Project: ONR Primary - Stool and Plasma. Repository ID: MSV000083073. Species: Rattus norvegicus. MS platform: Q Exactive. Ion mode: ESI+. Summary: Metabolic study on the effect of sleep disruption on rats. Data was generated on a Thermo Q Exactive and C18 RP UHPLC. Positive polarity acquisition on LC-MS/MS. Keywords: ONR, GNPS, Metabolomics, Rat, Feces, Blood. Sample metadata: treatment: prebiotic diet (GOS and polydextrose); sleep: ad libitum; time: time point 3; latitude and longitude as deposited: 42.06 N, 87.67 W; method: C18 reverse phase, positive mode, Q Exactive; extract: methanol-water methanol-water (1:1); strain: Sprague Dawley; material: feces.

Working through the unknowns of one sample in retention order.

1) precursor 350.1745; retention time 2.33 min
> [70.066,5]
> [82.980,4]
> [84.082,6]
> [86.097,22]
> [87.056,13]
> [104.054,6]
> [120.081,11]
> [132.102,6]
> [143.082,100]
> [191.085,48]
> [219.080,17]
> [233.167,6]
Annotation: C14H28N3O5S+; most likely C14H27N3O5S as [M+H]+. No structure assigned. Class: Carboxylic acids and derivatives. Confidence 0.99.
Annotated peaks: 70.066: C4H8N+; 84.082: C5H10N+; 86.097: C5H12N+; 87.056: C3H7N2O+; 104.054: C4H10NS+; 120.081: C8H10N+; 132.102: C6H14NO2+; 143.082: C6H11N2O2+; 191.085: C7H15N2O2S+ (loss of C7H13NO3); 219.080: C8H15N2O3S+ (loss of C6H13NO2)
Ranked candidates for C14H27N3O5S [M+H]+: 20% Ser-Met-Leu, CSCCC(NC(=O)C(N)CO)C(=O)NC(CC(C)C)C(=O)O; 10% Ser-Met-Ile, CCC(C)C(NC(=O)C(CCSC)NC(=O)C(N)CO)C(=O)O; 70% not listed

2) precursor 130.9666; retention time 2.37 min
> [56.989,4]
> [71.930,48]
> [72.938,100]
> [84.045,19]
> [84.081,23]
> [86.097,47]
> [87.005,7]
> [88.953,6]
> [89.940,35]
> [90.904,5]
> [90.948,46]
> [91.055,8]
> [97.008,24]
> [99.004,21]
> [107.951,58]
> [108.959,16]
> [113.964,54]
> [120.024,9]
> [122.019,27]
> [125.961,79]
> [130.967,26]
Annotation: Reads as iron adduct ion (FeC2H5NO2+). Confidence 0.97.

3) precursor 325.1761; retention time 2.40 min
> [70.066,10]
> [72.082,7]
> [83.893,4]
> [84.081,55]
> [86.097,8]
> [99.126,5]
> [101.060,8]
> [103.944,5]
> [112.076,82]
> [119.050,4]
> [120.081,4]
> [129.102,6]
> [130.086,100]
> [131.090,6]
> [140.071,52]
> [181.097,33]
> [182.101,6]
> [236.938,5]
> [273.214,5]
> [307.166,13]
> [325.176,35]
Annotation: Ion formula probably C16H25N2O5+. Confidence 0.63.
Annotated peaks: 70.066: C4H8N+; 72.082: C4H10N+; 84.081: C5H10N+; 86.097: C5H12N+; 101.060: C5H9O2+; 112.076: C6H10NO+; 119.050: C8H7O+; 120.081: C8H10N+; 129.102: C6H13N2O+ (loss of C10H12O4); 130.086: C6H12NO2+ (loss of C10H13NO3); 140.071: C7H10NO2+ (loss of C9H15NO3); 181.097: C9H13N2O2+ (loss of C7H12O3); 307.166: C16H23N2O4+ (loss of H2O); 325.176: precursor

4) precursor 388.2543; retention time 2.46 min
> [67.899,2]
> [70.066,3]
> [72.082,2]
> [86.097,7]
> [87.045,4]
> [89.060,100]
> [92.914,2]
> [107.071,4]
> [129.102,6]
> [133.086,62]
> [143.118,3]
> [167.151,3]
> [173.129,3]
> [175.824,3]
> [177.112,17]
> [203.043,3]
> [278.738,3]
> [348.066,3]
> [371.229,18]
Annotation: [M+NH4]+ of C16H34O9, probably Octaethylene glycol, OCCOCCOCCOCCOCCOCCOCCOCCO. Class: Organooxygen compounds. Confidence 0.89.
Annotated peaks: 87.045: C4H7O2+; 89.060: C4H9O2+; 107.071: C4H11O3+; 133.086: C6H13O3+; 177.112: C8H17O4+; 371.229: C16H35O9+ (loss of NH3)
Ranked candidates for C16H34O9 [M+NH4]+: 89% Octaethylene glycol, OCCOCCOCCOCCOCCOCCOCCOCCO; 11% not listed

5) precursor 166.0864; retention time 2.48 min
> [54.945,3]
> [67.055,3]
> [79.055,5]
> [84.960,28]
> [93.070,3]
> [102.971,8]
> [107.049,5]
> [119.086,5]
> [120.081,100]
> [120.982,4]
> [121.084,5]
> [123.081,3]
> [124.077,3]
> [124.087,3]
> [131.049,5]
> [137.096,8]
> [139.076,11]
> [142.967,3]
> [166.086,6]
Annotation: [M+H]+ of C9H11NO2, probably Phenylalanine, NC(Cc1ccccc1)C(=O)O. Confidence 0.81.
Annotated peaks: 79.055: C6H7+ (loss of C3H5NO2); 107.049: C7H7O+ (loss of C2H5NO); 120.081: C8H10N+ phenylalanine immonium; 131.049: C9H7O+ (loss of H2O + NH3); 139.076: C8H11O2+ (loss of HCN); 166.086: precursor
Ranked candidates for C9H11NO2 [M+H]+: 81% Phenylalanine, NC(Cc1ccccc1)C(=O)O; 19% not listed

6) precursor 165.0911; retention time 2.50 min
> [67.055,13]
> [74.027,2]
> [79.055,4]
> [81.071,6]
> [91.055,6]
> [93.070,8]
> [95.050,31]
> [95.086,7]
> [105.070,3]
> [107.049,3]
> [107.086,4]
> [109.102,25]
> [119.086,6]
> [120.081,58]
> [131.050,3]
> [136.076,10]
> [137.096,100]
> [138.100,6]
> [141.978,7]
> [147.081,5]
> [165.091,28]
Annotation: Neutral losses: CO to 137.096. Low-mass fragments fit 137.096 C9H13O+, 136.076 C8H10NO+, 120.081 C8H10N+, 119.086 C9H11+, 109.102 C8H13+, 95.086 C7H11+, 95.050 C6H7O+, 93.070 C7H9+, 81.071 C6H9+.

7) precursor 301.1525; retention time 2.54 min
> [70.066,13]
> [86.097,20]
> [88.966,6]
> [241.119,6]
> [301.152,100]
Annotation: C15H22N2NaO3+; most likely C15H22N2O3 as [M+Na]+. No structure assigned. Confidence 0.74.
Annotated peaks: 70.066: C4H8N+; 86.097: C5H12N+; 301.152: precursor
Ranked candidates for C15H22N2O3 [M+Na]+: 31% tolycaine, CCN(CC)CC(=O)Nc1c(C)cccc1C(=O)OC; 69% not listed

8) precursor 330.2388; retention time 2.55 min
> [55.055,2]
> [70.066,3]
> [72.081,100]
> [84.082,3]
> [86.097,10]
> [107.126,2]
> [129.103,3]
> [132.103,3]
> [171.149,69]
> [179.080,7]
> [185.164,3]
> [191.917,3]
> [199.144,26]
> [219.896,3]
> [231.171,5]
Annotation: C16H32N3O4+; most likely C16H31N3O4 as [M+H]+. No structure assigned. Confidence 0.99.
Annotated peaks: 72.081: C4H10N+; 86.097: C5H12N+; 171.149: C9H19N2O+ (loss of C7H13NO3); 199.144: C10H19N2O2+ (loss of C6H13NO2); 231.171: C11H23N2O3+ (loss of C5H9NO)
Ranked candidates for C16H31N3O4 [M+H]+: 29% Val-Val-Leu, CC(C)CC(NC(=O)C(NC(=O)C(N)C(C)C)C(C)C)C(=O)O; 18% Val-Val-Ile, CCC(C)C(NC(=O)C(NC(=O)C(N)C(C)C)C(C)C)C(=O)O; 53% not listed

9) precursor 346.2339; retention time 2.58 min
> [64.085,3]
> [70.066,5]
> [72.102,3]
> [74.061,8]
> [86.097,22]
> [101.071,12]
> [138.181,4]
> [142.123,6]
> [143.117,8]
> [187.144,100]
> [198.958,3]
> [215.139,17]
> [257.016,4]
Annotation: [M+H]+ of C16H31N3O5; a weak lead is Thr-Ile-Leu, CCC(C)C(NC(=O)C(N)C(C)O)C(=O)NC(CC(C)C)C(=O)O or something close to it. Class: Polypeptides. Confidence 0.51.
Annotated peaks: 70.066: C4H8N+; 74.061: C3H8NO+; 86.097: C5H12N+; 101.071: C4H9N2O+; 142.123: C8H16NO+; 143.117: C7H15N2O+; 187.144: C9H19N2O2+ (loss of C7H13NO3); 215.139: C10H19N2O3+ (loss of C6H13NO2)
Ranked candidates for C16H31N3O5 [M+H]+: 9% Thr-Ile-Leu, CCC(C)C(NC(=O)C(N)C(C)O)C(=O)NC(CC(C)C)C(=O)O; 5% Thr-Ile-Ile, CCC(C)C(NC(=O)C(NC(=O)C(N)C(C)O)C(C)CC)C(=O)O; 5% Thr-Leu-Leu, CC(C)CC(NC(=O)C(CC(C)C)NC(=O)C(N)C(C)O)C(=O)O; 4% Thr-Leu-Ile, CCC(C)C(NC(=O)C(CC(C)C)NC(=O)C(N)C(C)O)C(=O)O; 77% not listed

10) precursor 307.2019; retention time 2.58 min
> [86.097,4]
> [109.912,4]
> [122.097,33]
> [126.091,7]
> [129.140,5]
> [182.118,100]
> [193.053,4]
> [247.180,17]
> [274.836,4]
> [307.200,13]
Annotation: Ion formula probably C17H27N2O3+. Confidence 0.51.
Annotated peaks: 86.097: C5H12N+; 122.097: C8H12N+ (loss of C9H15NO3); 126.091: C7H12NO+ (loss of C10H15NO2); 129.140: C7H17N2+ (loss of C10H10O3); 182.118: C10H16NO2+ (loss of C7H11NO); 307.200: precursor

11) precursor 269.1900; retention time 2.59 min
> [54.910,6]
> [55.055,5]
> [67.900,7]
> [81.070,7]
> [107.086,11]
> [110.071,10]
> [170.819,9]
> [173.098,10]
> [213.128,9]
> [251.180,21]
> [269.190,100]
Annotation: Ion formula probably C19H25O+. Confidence 0.74.
Annotated peaks: 81.070: C6H9+ (loss of C13H16O); 107.086: C8H11+ (loss of C11H14O); 213.128: C15H17O+ (loss of C4H8); 251.180: C19H23+ (loss of H2O); 269.190: precursor
Ranked candidates: 42% C=C1CCC2C3CCC4=CC(=O)CCC4=C3CCC12C as [M+H]+; 12% 6-Dehydrotestosterone, CC12CCC(=O)C=C1C=CC1C2CCC2(C)C(O)CCC12 as [M+H-H2O]+; 46% not listed

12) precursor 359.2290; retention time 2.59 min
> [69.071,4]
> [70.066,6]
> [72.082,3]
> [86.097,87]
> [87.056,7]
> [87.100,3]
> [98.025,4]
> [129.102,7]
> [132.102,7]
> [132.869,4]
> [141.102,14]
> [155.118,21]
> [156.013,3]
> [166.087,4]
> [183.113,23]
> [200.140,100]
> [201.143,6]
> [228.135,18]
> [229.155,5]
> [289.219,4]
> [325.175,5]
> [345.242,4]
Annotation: [M+H]+ of C16H30N4O5; a weak lead is Asn-Leu-Ile, CCC(C)C(NC(=O)C(CC(C)C)NC(=O)C(N)CC(N)=O)C(=O)O or something close to it. Class: Polypeptides. Confidence 0.52.
Annotated peaks: 69.071: C5H9+; 70.066: C4H8N+; 86.097: C5H12N+; 87.056: C3H7N2O+; 129.102: C6H13N2O+; 132.102: C6H14NO2+; 141.102: C7H13N2O+; 155.118: C8H15N2O+; 166.087: C9H12NO2+ (loss of C7H19N3O3); 183.113: C9H15N2O2+ (loss of C7H16N2O3); 200.140: C9H18N3O2+ (loss of C7H13NO3); 228.135: C10H18N3O3+ (loss of C6H13NO2); 229.155: C11H21N2O3+ (loss of C5H10N2O2)

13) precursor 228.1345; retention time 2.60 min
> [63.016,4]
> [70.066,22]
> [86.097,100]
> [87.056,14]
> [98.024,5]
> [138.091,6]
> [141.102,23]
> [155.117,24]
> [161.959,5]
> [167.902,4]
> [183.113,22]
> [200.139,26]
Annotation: Neutral losses: CH3NO to 183.113. Low-mass fragments fit 98.024 C4H4NO2+, 87.056 C3H7N2O+, 86.097 C5H12N+.

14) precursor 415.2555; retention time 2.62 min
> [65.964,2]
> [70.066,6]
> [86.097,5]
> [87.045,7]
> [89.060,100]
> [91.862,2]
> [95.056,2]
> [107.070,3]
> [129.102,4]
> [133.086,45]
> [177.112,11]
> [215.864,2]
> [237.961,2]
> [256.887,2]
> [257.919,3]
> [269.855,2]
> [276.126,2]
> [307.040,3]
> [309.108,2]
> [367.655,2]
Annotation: Low-mass fragments fit 133.086 C6H13O3+, 89.060 C4H9O2+, 87.045 C4H7O2+, 70.066 C4H8N+.

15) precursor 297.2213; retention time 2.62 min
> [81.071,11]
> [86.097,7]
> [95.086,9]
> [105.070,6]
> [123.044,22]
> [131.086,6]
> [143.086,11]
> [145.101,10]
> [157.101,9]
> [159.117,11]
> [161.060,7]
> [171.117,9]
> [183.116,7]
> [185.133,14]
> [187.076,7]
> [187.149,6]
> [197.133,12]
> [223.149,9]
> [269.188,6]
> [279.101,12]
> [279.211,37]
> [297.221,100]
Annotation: Neutral losses: H2O to 279.211. Low-mass fragments fit 171.117 C13H15+, 159.117 C12H15+, 157.101 C12H13+, 143.086 C11H11+, 131.086 C10H11+, 105.070 C8H9+, 95.086 C7H11+, 86.097 C5H12N+, 81.071 C6H9+.
